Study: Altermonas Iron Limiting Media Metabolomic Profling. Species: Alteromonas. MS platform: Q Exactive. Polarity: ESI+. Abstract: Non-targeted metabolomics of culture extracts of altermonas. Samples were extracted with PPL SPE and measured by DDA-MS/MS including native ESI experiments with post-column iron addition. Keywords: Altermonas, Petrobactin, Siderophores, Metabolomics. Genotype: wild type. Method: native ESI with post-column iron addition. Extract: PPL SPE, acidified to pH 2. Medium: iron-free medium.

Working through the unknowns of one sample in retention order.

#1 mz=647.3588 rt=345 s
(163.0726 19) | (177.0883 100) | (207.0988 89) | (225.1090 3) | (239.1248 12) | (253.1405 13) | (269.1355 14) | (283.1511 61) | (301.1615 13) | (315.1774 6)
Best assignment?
Ion formula probably C24H47N12O9+. Estimated probability 0.54.
Ranked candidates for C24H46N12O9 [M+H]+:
- COCN(COC)c1nc(NCOCNc2nc(N(COC)COC)nc(N(COC)COC)n2)nc(N(COC)COC)n1 (0.33)
- not listed (0.67)

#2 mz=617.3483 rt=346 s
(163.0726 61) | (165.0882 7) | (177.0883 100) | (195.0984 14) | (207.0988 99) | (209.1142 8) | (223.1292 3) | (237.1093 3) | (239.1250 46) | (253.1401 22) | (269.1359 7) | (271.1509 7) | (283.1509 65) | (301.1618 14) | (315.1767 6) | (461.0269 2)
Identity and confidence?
Ion formula probably C23H45N12O8+. Estimated probability 0.60.
Ranked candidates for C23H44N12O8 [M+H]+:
- COCN(COC)c1nc(NCNc2nc(N(COC)COC)nc(N(COC)COC)n2)nc(N(COC)COC)n1 (0.21)
- not listed (0.79)

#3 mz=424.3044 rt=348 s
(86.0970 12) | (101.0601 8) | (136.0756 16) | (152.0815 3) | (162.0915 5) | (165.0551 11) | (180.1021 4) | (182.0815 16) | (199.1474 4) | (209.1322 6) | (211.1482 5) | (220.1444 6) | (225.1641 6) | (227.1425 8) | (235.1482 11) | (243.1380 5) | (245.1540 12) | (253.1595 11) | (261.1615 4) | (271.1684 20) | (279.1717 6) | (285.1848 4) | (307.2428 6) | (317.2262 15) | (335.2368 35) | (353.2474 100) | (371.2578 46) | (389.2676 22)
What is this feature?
Tentatively 7-Ketodeoxycholic acid, CC(CCC(=O)O)C1CCC2C3C(=O)CC4CC(O)CCC4(C)C3CC(O)C12C (C24H38O5, [M+NH4]+). Class: Steroids and steroid derivatives. Estimated probability 0.63.
Ranked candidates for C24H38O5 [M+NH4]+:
- 7-Ketodeoxycholic acid, CC(CCC(=O)O)C1CCC2C3C(=O)CC4CC(O)CCC4(C)C3CC(O)C12C (0.63)
- not listed (0.37)

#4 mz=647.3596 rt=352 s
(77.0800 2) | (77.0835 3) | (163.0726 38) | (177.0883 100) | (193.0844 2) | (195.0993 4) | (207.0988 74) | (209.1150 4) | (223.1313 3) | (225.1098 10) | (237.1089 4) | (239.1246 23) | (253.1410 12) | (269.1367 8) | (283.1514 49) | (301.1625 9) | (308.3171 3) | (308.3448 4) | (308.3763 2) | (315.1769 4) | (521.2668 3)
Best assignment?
Ion formula probably C24H47N12O9+. Estimated probability 0.54.
Ranked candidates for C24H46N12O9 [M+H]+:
- COCN(COC)c1nc(NCOCNc2nc(N(COC)COC)nc(N(COC)COC)n2)nc(N(COC)COC)n1 (0.33)
- not listed (0.67)

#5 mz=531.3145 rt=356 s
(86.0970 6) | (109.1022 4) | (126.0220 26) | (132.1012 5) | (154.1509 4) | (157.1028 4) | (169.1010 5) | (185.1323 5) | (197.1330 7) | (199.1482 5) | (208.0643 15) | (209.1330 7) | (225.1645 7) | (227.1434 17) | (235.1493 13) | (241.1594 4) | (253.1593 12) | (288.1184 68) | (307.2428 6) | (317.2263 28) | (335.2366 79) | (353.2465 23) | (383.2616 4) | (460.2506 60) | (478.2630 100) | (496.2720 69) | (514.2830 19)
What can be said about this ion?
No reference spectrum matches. No formula scored well. Fragments with one fitting formula: 169.1010 C13H13+, 86.0970 C5H12N+.

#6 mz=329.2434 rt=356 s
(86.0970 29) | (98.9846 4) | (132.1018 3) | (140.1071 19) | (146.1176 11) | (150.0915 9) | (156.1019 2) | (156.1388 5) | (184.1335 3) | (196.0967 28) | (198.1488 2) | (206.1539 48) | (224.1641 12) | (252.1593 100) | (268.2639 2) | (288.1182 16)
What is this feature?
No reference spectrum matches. Ranked ion formulas (unconfirmed): C17H33N2O4+, score 0.12. Fragments with one fitting formula: 156.1388 C9H18NO+, 86.0970 C5H12N+. Often a marker: 86.0970 (leucine or isoleucine immonium); isomers are possible.

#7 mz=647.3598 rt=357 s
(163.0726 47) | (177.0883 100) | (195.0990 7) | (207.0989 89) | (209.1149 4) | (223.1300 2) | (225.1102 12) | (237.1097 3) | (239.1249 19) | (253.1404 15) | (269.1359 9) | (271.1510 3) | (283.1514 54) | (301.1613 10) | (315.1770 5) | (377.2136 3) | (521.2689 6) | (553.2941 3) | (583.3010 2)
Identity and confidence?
Ion formula probably C24H47N12O9+. Estimated probability 0.54.
Ranked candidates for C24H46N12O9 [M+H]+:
- COCN(COC)c1nc(NCOCNc2nc(N(COC)COC)nc(N(COC)COC)n2)nc(N(COC)COC)n1 (0.33)
- not listed (0.67)

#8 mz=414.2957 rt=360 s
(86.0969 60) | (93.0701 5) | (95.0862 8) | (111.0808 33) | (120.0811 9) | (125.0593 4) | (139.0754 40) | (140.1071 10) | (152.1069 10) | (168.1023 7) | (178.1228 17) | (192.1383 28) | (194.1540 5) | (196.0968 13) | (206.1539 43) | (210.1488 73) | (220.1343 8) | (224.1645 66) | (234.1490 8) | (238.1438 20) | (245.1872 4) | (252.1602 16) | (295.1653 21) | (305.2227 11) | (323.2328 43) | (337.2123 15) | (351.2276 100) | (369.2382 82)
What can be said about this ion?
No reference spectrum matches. Ranked ion formulas (unconfirmed): C21H40N3O5+, score 0.41. Precursor loses C2H7N to 369.2382, C3H9NO2 to 323.2328. Fragments with one fitting formula: 140.1071 C8H14NO+, 111.0808 C7H11O+, 86.0969 C5H12N+. Often a marker: 86.0969 (leucine or isoleucine immonium); isomers are possible.

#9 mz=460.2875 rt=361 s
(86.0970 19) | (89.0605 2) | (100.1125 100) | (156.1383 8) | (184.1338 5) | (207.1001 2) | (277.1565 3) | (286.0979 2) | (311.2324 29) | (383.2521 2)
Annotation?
C22H42N3O5S+; most likely C22H41N3O5S as [M+H]+. No structure assigned. Class: Carboxylic acids and derivatives. Estimated probability 0.71.

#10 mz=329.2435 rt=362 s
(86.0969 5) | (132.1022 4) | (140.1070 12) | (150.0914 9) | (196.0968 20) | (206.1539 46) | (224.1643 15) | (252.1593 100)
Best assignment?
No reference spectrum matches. Ranked ion formulas (unconfirmed): C17H33N2O4+, score 0.35. Fragments with one fitting formula: 86.0969 C5H12N+.

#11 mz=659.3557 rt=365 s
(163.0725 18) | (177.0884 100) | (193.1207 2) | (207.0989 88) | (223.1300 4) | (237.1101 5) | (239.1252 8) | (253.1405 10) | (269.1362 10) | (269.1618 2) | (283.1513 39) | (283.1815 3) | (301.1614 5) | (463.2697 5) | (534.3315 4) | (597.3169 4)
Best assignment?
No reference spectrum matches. Ranked ion formulas (unconfirmed): C38H52NaO8+, score 0.09.

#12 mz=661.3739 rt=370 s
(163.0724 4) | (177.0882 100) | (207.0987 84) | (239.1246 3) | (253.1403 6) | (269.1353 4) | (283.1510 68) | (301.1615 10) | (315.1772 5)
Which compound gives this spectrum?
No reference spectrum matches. Ranked ion formulas (unconfirmed): C38H54NaO8+, score 0.12.

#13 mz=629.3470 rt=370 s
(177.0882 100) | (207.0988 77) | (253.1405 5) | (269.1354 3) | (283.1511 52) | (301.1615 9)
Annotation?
Ion formula probably C29H54N2NaO9S+. Another ion of the same compound would help confirm this. Estimated probability 0.55.

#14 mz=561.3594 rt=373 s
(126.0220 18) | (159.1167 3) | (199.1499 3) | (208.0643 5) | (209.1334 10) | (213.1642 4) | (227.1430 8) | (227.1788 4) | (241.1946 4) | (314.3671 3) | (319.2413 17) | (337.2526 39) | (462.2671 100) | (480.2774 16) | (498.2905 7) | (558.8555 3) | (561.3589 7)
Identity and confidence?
C28H53N2O7S+; most likely C28H49NO7S as [M+NH4]+. No structure assigned. Class: Steroids and steroid derivatives. Estimated probability 0.82.
Ranked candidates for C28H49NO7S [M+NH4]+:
- CCOC1CCC2(C)C(C1)CC(O)C1C2CC(O)C2(C)C(C(C)CCC(=O)NCCS(=O)(=O)O)CCC12 (in silico) (0.07)
- CCOC1CC2CC(O)CCC2(C)C2CC(O)C3(C)C(C(C)CCC(=O)NCCS(=O)(=O)O)CCC3C12 (in silico) (0.06)
- not listed (0.87)

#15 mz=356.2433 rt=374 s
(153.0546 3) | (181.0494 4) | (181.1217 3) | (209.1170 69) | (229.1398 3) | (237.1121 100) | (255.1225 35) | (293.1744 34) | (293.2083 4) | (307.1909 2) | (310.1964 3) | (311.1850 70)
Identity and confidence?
C19H34NO5+; most likely C19H30O5 as [M+NH4]+. No structure assigned. Estimated probability 0.87.

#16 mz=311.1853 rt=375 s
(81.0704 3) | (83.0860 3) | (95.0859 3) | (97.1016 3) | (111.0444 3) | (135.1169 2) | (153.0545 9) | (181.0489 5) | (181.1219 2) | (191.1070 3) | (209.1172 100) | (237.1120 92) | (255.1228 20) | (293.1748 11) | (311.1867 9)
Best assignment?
Ion formula probably C17H27O5+. Estimated probability 0.83.

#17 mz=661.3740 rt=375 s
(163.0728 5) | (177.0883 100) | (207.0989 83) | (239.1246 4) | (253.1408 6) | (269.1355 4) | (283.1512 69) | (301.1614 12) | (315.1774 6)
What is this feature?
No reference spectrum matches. Ranked ion formulas (unconfirmed): C31H58NaO13+, score 0.21; C38H54NaO8+, score 0.12.

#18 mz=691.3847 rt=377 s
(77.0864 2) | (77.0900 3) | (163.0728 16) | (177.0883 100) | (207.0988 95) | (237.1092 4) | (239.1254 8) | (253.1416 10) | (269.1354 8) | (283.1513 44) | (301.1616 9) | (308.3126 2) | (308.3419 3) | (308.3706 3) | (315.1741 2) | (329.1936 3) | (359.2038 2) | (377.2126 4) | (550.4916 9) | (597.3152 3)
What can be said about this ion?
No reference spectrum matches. Ranked ion formulas (unconfirmed): C32H60NaO14+, score 0.09.

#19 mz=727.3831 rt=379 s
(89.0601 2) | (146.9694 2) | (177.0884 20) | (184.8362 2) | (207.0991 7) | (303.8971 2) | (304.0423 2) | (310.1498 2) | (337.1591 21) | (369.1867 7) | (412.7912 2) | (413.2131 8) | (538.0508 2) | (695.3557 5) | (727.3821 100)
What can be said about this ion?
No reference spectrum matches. No formula scored well. Precursor loses CH4O to 695.3557. Fragments with one fitting formula: 89.0601 C4H9O2+.
